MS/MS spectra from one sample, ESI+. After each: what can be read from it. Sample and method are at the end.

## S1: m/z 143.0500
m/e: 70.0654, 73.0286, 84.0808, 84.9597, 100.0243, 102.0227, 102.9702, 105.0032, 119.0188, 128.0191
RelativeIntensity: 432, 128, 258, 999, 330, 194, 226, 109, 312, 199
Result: Small ions: 70.0654 C4H8N+. Possible markers: 70.0654 (proline immonium). Formula: undetermined. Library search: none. RT 0.3 min.

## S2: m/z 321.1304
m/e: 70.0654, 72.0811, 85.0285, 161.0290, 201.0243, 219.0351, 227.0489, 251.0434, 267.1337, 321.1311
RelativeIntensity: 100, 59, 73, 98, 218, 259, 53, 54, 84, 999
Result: Small ions: 85.0285 C4H5O2+, 72.0811 C4H10N+, 70.0654 C4H8N+. Possible markers: 70.0654 (proline immonium). Formula: undetermined. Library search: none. RT 0.3 min.

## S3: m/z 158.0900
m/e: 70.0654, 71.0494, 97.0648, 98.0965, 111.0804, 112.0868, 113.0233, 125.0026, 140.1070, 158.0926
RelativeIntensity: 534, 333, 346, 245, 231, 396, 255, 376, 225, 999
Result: Formula: undetermined. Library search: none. RT 0.4 min.

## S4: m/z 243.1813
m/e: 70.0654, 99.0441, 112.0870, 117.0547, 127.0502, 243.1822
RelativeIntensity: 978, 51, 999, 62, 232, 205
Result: Small ions: 127.0502 C5H7N2O2+, 70.0654 C4H8N+. Possible markers: 70.0654 (proline immonium). Candidate ion formulas, none certain: C11H23N4O2+, score 0.33. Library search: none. RT 0.4 min.

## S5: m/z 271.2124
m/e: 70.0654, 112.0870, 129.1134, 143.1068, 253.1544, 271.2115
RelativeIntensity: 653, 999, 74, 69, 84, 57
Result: Small ions: 70.0654 C4H8N+. Possible markers: 70.0654 (proline immonium). Candidate ion formulas, none certain: C13H27N4O2+, score 0.24. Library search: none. RT 0.6 min.

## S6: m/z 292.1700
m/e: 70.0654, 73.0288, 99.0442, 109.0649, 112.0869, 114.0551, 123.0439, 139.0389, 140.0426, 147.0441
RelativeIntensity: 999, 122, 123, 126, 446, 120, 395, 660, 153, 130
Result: Small ions: 114.0551 C5H8NO2+, 99.0442 C5H7O2+, 73.0288 C3H5O2+, 70.0654 C4H8N+. Possible markers: 70.0654 (proline immonium). Formula: undetermined. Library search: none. RT 0.6 min.

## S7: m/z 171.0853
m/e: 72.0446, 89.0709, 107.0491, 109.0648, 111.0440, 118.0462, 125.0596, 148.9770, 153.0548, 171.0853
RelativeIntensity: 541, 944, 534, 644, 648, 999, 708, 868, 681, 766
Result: Small ions: 89.0709 C3H9N2O+, 72.0446 C3H6NO+. Formula: undetermined. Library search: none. RT 0.9 min.

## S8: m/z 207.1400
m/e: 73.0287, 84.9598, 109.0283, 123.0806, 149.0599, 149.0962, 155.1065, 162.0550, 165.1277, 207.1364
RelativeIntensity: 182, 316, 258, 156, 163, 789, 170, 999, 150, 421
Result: Small ions: 165.1277 C11H17O+, 73.0287 C3H5O2+. Formula: undetermined. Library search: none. RT 1.4 min.

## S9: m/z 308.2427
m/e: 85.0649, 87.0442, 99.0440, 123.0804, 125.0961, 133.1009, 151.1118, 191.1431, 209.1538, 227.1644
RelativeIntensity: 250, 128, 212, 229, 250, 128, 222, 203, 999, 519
assignment: C5H9O+, C4H7O2+, C5H7O2+, C8H11O+, C8H13O+, C10H13+, C10H15O+, C13H19O+, C13H21O2+, C13H23O3+
Result: Ion C15H34NO5+, likely [M+NH4]+ of C15H30O5; structure open. (p = 0.76). RT 1.5 min.

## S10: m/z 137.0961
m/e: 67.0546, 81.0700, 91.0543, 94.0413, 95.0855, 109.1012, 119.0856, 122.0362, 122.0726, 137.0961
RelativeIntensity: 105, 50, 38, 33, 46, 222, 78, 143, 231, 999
assignment: C5H7+, C6H9+, C7H7+, C6H6O+•, C7H11+, C8H13+, C9H11+, -, C8H10O+•, precursor
Result: Ion C9H13O+, likely [M+H]+ of C9H12O; structure open. (p = 0.88). RT 2.3 min.
Possible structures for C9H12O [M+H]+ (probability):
2,4,4-trimethylcyclohexa-2,5-dien-1-one, CC1=CC(C)(C)C=CC1=O: 0.22
2,3,6-Trimethylphenol, Cc1ccc(C)c(O)c1C: 0.15
2,3,5-trimethylphenol, Cc1cc(C)c(C)c(O)c1: 0.09
2,3,4-trimethylcyclohexa-2,5-dien-1-one, CC1=C(C)C(C)C=CC1=O: 0.06
3,4,5-trimethylphenol, Cc1cc(O)cc(C)c1C: 0.06
something else: 0.42

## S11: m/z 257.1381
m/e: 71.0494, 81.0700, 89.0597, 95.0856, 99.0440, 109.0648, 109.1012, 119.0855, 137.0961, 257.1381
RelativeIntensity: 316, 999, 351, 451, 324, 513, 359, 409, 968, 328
assignment: C4H7O+, C6H9+, C4H9O2+, C7H11+, C5H7O2+, C7H9O+, C8H13+, C9H11+, C9H13O+, precursor
Result: Ion C13H21O5+, likely [M+H]+ of C13H20O5; structure open. (p = 0.87). RT 2.4 min.
Possible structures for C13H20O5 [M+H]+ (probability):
CC1CC(C)(C2OC(=O)C(C)C(O)C2C)OC1=O: 0.11
something else: 0.89

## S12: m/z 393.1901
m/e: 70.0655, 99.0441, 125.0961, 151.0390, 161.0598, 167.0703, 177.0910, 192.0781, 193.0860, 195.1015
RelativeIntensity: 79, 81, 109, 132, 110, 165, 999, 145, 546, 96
assignment: -, C5H7O2+, C8H13O+, C8H7O3+, C10H9O2+, C9H11O3+, C11H13O2+, C11H12O3+•, C11H13O3+, C11H15O3+
Result: Ion C21H29O7+, likely [M+H]+ of C21H28O7; structure open. (p = 0.76). RT 2.4 min.

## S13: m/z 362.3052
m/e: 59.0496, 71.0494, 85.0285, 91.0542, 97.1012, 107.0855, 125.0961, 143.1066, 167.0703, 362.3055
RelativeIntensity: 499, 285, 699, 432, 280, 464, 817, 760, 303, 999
assignment: C3H7O+, C4H7O+, C4H5O2+, C7H7+, C7H13+, C8H11+, C8H13O+, C8H15O2+, -, precursor
Result: Tentative composition C23H40NO2+. (p = 0.68). RT 2.8 min.

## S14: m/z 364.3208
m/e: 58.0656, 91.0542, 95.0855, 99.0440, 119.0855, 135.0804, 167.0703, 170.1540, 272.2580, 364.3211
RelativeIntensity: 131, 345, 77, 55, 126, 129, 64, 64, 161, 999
assignment: C3H8N+, C7H7+, C7H11+, C5H7O2+, C9H11+, C9H11O+, -, C10H20NO+, C16H34NO2+, precursor
Result: Tentative composition C23H42NO2+. (p = 0.86). RT 3.0 min.
Possible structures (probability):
benzoxonium chloride, CCCCCCCCCCCC[N+](CCO)(CCO)Cc1ccccc1 as [M]+: 0.47
CCCCCC(O)C=CC1C(O)CC2C=C(CCCCCN(C)C)CC21 as [M+H]+: 0.05
Terminaline, CC(C1CCC2C3CCC4C(O)C(O)CCC4(C)C3CCC21C)N(C)C as [M+H]+: 0.03
something else: 0.45

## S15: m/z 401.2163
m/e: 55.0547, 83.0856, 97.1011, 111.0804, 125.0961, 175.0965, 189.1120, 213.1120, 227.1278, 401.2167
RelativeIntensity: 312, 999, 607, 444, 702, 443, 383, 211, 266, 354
assignment: C4H7+, C6H11+, C7H13+, C7H11O+, C8H13O+, C8H15O4+, C9H17O4+, C11H17O4+, C12H19O4+, precursor
Result: Tentative composition C20H33O8+. (p = 0.70). RT 3.0 min.

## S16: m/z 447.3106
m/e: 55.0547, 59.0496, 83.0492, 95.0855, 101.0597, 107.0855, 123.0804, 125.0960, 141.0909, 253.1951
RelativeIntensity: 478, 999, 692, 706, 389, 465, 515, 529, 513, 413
assignment: C4H7+, C3H7O+, C5H7O+, C7H11+, C5H9O2+, C8H11+, C8H11O+, C8H13O+, C8H13O2+, C19H25+
Result: Tentative composition C27H43O5+. (p = 0.59). RT 3.3 min.

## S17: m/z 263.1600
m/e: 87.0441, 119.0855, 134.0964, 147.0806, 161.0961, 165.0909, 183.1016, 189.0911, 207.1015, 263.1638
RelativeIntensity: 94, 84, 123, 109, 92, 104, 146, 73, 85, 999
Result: Small ions: 87.0441 C4H7O2+. Formula: undetermined. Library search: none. RT 3.3 min.

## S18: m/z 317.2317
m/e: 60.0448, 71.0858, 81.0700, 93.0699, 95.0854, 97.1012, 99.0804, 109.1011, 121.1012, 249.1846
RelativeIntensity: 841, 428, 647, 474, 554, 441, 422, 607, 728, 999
assignment: -, C5H11+, C6H9+, C7H9+, C7H11+, C7H13+, C6H11O+, C8H13+, C9H13+, C16H25O2+
Result: Ion C17H33O5+, likely [M+H]+ of C17H32O5; structure open. (p = 0.73). RT 3.7 min.

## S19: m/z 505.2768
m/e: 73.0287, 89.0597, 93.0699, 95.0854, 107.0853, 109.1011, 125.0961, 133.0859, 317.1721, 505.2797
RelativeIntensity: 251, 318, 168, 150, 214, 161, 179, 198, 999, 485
assignment: C3H5O2+, C4H9O2+, C7H9+, C7H11+, C8H11+, C8H13+, C8H13O+, C6H13O3+, C17H26NaO4+, precursor
Result: Ion C26H42NaO8+, likely [M+Na]+ of C26H42O8; structure open. (p = 0.78). RT 3.8 min.

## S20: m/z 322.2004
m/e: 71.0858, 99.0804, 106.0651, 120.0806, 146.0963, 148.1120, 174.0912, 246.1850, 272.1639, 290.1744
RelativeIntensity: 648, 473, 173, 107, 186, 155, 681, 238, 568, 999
assignment: C5H11+, C6H11O+, C7H8N+, C8H10N+, C10H12N+, C10H14N+, C11H12NO+, C16H24NO+, C17H22NO2+, C17H24NO3+
Result: Ion C18H28NO4+, likely [M+H]+ of C18H27NO4; structure open. (p = 0.80). RT 3.9 min.

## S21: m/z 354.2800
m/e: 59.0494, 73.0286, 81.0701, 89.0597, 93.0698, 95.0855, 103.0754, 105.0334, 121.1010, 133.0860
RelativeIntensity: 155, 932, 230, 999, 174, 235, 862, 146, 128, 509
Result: Small ions: 121.1010 C9H13+, 95.0855 C7H11+, 93.0698 C7H9+, 89.0597 C4H9O2+, 81.0701 C6H9+, 73.0286 C3H5O2+, 59.0494 C3H7O+. Possible markers: 89.0597 (polyethylene glycol unit). Formula: undetermined. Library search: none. RT 4.0 min.

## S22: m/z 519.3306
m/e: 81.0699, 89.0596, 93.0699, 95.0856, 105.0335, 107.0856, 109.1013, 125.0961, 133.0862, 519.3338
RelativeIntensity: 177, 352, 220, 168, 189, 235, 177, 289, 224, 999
assignment: C6H9+, -, C7H9+, C7H11+, C7H5O+, C8H11+, C8H13+, C8H13O+, -, precursor
Result: Tentative composition C30H47O7+. This scan alone may not settle the call. (p = 0.51). RT 4.0 min.
Possible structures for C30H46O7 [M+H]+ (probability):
Cucurbitacin F, CC(C)(O)C=CC(=O)C(C)(O)C1C(O)CC2(C)C3CC=C4C(CC(O)C(O)C4(C)C)C3(C)C(=O)CC12C: 0.12
something else: 0.88

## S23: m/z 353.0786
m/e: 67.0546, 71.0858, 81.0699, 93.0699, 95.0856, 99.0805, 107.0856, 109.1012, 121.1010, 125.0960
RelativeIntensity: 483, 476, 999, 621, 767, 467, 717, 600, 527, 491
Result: Small ions: 121.1010 C9H13+, 109.1012 C8H13+, 107.0856 C8H11+, 95.0856 C7H11+, 93.0699 C7H9+, 81.0699 C6H9+, 71.0858 C5H11+, 67.0546 C5H7+. Candidate ion formulas, none certain: C17H18ClO6+, score 0.15. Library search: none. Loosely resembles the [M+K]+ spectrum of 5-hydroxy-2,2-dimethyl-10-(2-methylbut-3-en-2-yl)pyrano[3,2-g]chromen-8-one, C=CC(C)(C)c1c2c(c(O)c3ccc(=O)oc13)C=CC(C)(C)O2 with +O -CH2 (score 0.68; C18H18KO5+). RT 4.1 min.

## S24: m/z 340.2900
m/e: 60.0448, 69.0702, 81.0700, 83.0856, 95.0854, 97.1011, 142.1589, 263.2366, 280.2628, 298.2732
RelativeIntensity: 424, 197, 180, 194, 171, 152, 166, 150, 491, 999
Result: Small ions: 97.1011 C7H13+, 95.0854 C7H11+, 83.0856 C6H11+, 81.0700 C6H9+, 69.0702 C5H9+, 60.0448 C2H6NO+. Formula: undetermined. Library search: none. RT 5.0 min.

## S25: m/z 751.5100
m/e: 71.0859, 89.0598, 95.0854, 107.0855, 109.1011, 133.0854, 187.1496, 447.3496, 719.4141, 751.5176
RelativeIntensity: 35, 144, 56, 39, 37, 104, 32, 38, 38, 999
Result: Small ions: 109.1011 C8H13+, 107.0855 C8H11+, 95.0854 C7H11+, 89.0598 C4H9O2+, 71.0859 C5H11+. Possible markers: 89.0598 (polyethylene glycol unit). Formula: undetermined. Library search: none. RT 5.1 min.

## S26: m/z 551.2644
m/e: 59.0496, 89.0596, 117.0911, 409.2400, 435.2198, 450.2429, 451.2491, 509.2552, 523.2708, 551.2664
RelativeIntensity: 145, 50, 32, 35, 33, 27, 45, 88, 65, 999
assignment: C3H7O+, -, C6H13O2+, -, C28H27N4O+, C31H32NO2+, C29H31N4O+, C31H33N4O3+, C32H35N4O3+, precursor
Result: Tentative composition C33H35N4O4+. (p = 0.51). RT 5.2 min.

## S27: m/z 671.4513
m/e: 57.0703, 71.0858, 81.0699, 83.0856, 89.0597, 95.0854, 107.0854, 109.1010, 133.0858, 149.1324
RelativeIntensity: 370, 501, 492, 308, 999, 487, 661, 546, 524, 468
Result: Small ions: 149.1324 C11H17+, 109.1010 C8H13+, 107.0854 C8H11+, 95.0854 C7H11+, 89.0597 C4H9O2+, 83.0856 C6H11+, 81.0699 C6H9+, 71.0858 C5H11+, 57.0703 C4H9+. Possible markers: 89.0597 (polyethylene glycol unit). Candidate ion formulas, none certain: C40H63O8+, score 0.25. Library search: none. RT 5.4 min.

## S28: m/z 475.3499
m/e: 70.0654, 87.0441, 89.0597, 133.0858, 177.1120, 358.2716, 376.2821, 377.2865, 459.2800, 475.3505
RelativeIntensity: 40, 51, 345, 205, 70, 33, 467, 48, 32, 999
assignment: C4H8N+, C4H7O2+, -, -, -, C21H37NNaO2+, C21H39NNaO3+, -, -, precursor
Result: Tentative composition C26H48N2NaO4+. This scan alone may not settle the call. (p = 0.68). RT 5.4 min.
Possible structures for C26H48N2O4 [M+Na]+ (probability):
CCCCCCCCCCCCCCCCCC(=O)NC(C)C(=O)N1CCCC1C(=O)O (in silico): 0.07
CCCCCCCCCCCCCCCC(=O)NC(C(=O)N1CCCC1C(=O)O)C(C)C (in silico): 0.03
something else: 0.90

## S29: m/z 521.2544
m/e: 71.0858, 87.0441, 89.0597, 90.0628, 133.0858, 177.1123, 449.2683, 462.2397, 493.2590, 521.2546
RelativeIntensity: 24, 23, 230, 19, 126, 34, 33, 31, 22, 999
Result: Small ions: 89.0597 C4H9O2+, 87.0441 C4H7O2+, 71.0858 C5H11+. Possible markers: 89.0597 (polyethylene glycol unit). Candidate ion formulas, none certain: C31H37O7+, score 0.26. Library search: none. RT 5.5 min.

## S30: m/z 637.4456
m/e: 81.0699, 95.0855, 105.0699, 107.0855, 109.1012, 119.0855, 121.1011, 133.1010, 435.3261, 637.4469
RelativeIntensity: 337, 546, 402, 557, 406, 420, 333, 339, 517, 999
assignment: C6H9+, C7H11+, C8H9+, C8H11+, C8H13+, C9H11+, C9H13+, C10H13+, C30H43O2+, precursor
Result: Tentative composition C40H61O6+. (p = 0.56). RT 5.5 min.

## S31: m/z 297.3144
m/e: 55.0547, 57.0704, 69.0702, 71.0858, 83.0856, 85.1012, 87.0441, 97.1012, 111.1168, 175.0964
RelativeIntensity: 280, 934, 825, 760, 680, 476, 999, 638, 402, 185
assignment: C4H7+, C4H9+, C5H9+, C5H11+, C6H11+, C6H13+, -, C7H13+, C8H15+, -
Result: Composition C20H41O+; not identified further. (p = 1.00). RT 5.7 min.
Possible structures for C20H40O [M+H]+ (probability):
phytol, CC(=CCO)CCCC(C)CCCC(C)CCCC(C)C: 0.30
something else: 0.70

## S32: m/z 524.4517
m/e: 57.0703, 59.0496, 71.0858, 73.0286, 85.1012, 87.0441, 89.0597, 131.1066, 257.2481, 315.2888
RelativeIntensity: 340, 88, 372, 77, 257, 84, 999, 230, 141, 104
assignment: C4H9+, C3H7O+, C5H11+, C3H5O2+, C6H13+, C4H7O2+, -, C7H15O2+, C16H33O2+, -
Result: Ion C28H62NO7+, likely [M+NH4]+ of C28H58O7; structure open. Likely class: Organooxygen compounds. (p = 0.98). RT 5.7 min.
Possible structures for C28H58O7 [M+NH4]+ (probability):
CCCCCCCCCCCCOCC(C)OCC(C)OCC(C)OCC(C)OCCOCCO: 0.16
something else: 0.84

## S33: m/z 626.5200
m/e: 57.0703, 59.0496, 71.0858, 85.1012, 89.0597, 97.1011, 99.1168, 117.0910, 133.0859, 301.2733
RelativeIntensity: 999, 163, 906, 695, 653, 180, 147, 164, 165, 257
assignment: C4H9+, C3H7O+, C5H11+, C6H13+, -, C7H13+, C7H15+, C6H13O2+, -, C18H37O3+
Result: Ion C33H72NO9+, likely [M+NH4]+ of C33H68O9; structure open. (p = 0.92). RT 5.8 min.
Possible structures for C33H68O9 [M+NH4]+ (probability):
CCCCCCCCCCCCCCCCCOCCOCCOCCOCCOCCOCCOCCOCCO: 0.18
CCCCCCCCCCCCCCCOCC(C)OCC(C)OCCOCCOCCOCCOCCOCCO: 0.09
CCCCCCCCCCCCOCC(C)OCC(C)OCC(C)OCC(C)OCC(C)OCCOCCOCCO: 0.06
something else: 0.67

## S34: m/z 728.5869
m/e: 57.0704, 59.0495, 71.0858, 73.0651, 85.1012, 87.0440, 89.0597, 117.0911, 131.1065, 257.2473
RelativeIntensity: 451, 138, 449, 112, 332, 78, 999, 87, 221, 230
assignment: C4H9+, C3H7O+, C5H11+, C4H9O+, C6H13+, C4H7O2+, -, C6H13O2+, C7H15O2+, C16H33O2+
Result: Tentatively CCCCCCCCCCCCCCCCCCOCCOCCOCCOCCOCCOCCOCCOCCOCCOCCO or a related isomer (C38H78O11, [M+NH4]+). Likely class: Organooxygen compounds. (p = 0.67). RT 5.9 min.
Possible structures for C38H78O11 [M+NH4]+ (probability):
CCCCCCCCCCCCCCCCCCOCCOCCOCCOCCOCCOCCOCCOCCOCCOCCO: 0.67
something else: 0.33

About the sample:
Source given for the study: environmental samples
MS platform: Q Exactive
Preparation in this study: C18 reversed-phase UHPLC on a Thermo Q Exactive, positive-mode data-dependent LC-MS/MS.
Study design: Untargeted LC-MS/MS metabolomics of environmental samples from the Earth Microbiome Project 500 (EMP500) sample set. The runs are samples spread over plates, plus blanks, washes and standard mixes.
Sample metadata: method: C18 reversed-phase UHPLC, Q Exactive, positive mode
Dataset: EMP 500 Metabolomics
